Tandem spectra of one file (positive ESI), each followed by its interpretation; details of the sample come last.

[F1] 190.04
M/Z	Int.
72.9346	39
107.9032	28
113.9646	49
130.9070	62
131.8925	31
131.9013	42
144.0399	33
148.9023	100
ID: Likely inorganic or metal-containing ion. A better scan would help confirm this. Estimated probability 0.78. It comes off at 495 s.

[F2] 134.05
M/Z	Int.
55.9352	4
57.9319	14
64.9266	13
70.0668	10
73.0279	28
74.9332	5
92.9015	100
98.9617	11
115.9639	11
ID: Likely inorganic or metal-containing ion. Estimated probability 0.80. It comes off at 495 s.

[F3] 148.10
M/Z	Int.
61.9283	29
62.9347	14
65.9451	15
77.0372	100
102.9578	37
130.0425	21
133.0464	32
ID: Likely inorganic or metal-containing ion. A better scan would help confirm this. Estimated probability 0.78. It comes off at 495 s.

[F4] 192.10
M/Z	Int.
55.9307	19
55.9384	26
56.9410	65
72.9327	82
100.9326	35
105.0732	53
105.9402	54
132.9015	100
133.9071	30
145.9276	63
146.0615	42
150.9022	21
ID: Likely inorganic or metal-containing ion. Estimated probability 0.80. It comes off at 495 s.

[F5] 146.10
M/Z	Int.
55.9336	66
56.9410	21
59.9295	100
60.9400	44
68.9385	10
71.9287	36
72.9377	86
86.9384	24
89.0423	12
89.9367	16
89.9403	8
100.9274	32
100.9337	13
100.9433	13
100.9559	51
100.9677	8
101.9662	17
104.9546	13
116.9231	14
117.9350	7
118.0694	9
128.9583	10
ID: Likely inorganic or metal-containing ion. Estimated probability 0.80. It comes off at 495 s.

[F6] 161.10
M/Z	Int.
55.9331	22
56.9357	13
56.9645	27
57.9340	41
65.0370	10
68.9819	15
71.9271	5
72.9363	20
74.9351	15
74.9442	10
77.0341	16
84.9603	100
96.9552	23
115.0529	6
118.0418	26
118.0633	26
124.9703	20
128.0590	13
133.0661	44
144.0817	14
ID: Likely inorganic or metal-containing ion. A better scan would help confirm this. Estimated probability 0.78. It comes off at 496 s.

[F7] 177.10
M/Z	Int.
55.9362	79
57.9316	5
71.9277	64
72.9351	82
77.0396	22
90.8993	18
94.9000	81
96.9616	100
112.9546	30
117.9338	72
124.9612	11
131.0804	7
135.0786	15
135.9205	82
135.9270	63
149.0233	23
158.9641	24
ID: Likely inorganic or metal-containing ion. A better scan would help confirm this. Estimated probability 0.78. It comes off at 496 s.

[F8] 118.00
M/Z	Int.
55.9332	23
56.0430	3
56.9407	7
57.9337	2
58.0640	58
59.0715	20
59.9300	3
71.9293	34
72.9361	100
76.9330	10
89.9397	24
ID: Likely inorganic or metal-containing ion. Estimated probability 0.80. It comes off at 496 s.

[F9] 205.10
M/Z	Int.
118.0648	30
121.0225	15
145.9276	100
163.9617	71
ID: Likely inorganic or metal-containing ion. A better scan would help confirm this. Estimated probability 0.78. It comes off at 496 s.

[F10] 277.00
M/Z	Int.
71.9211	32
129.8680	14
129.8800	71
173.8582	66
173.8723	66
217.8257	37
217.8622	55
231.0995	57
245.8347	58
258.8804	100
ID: Likely inorganic or metal-containing ion. A better scan would help confirm this. Estimated probability 0.78. It comes off at 496 s.

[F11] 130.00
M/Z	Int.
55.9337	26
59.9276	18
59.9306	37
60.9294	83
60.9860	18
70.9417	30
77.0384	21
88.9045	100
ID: Likely inorganic or metal-containing ion. A better scan would help confirm this. Estimated probability 0.78. It comes off at 496 s.

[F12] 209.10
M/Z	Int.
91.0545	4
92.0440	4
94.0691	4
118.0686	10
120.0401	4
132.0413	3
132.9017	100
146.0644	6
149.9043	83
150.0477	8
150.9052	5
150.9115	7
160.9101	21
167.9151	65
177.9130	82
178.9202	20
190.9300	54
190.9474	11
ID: Likely inorganic or metal-containing ion. Estimated probability 0.80. It comes off at 496 s.

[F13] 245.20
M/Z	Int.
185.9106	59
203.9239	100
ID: Likely inorganic or metal-containing ion. A better scan would help confirm this. Estimated probability 0.78. It comes off at 496 s.

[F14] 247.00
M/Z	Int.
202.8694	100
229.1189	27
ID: Likely inorganic or metal-containing ion. A better scan would help confirm this. Estimated probability 0.78. It comes off at 497 s.

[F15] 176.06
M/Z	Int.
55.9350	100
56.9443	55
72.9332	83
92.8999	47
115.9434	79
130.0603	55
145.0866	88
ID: Likely inorganic or metal-containing ion. A better scan would help confirm this. Estimated probability 0.78. It comes off at 497 s.

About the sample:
Instrument: ABI Sciex 5600 TripleTOF
Preparation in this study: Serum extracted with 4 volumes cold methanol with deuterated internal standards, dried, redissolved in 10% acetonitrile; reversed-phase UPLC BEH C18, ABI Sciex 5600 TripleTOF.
Run type: standard
Sample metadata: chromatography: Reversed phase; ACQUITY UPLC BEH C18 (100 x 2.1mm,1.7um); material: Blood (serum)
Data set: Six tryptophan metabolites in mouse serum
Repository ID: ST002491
